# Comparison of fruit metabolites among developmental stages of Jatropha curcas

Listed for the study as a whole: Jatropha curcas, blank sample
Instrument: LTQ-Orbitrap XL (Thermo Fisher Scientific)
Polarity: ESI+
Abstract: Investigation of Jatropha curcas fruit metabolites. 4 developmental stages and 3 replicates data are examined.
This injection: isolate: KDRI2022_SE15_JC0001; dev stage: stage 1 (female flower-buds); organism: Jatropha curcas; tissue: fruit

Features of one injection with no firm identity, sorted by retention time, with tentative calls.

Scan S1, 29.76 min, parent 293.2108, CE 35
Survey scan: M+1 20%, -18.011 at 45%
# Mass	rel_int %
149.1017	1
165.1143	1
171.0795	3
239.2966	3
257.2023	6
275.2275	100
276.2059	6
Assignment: Tentative composition C18H29O3+. This scan alone may not settle the call. Much of the strong signal is not assigned to this ion.

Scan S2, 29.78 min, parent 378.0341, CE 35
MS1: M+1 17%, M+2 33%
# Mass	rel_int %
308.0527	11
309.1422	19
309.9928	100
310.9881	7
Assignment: Reads as inorganic or metal-containing ion. This scan alone may not settle the call. (p = 0.78)

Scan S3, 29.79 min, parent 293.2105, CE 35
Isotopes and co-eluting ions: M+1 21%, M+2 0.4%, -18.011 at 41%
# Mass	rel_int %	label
145.1203	1
149.1366	2
165.0432	1
171.0425	3
173.1905	1
223.1681	1
239.2094	3
257.2251	6
275.1982	100	C18H27O2+ (H2O lost)
276.2444	5
Assignment: Tentative composition C18H29O3+. This scan alone may not settle the call. (p = 0.74)

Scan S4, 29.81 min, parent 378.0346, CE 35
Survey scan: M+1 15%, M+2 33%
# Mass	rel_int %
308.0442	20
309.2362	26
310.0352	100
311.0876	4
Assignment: Reads as inorganic or metal-containing ion. This scan alone may not settle the call. (p = 0.78)

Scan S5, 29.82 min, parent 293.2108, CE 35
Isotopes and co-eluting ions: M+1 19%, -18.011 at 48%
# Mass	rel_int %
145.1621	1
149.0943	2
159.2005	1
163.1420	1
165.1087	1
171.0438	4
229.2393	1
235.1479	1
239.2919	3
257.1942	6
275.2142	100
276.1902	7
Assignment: Tentative composition C18H29O3+. This scan alone may not settle the call. Much of the strong signal is not assigned to this ion.

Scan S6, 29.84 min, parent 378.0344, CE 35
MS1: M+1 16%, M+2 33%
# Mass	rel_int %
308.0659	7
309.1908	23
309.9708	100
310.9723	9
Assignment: Reads as inorganic or metal-containing ion. (p = 0.65)

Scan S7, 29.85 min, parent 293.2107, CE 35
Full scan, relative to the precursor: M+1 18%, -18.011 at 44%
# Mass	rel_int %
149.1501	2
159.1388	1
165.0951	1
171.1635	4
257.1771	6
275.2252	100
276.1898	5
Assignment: Tentative composition C18H29O3+. This scan alone may not settle the call. Much of the strong signal is not assigned to this ion.

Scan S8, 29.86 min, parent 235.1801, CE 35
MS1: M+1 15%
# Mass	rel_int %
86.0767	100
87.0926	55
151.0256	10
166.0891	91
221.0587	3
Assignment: Tentative composition C14H23N2O+. This scan alone may not settle the call. Much of the strong signal is not assigned to this ion.
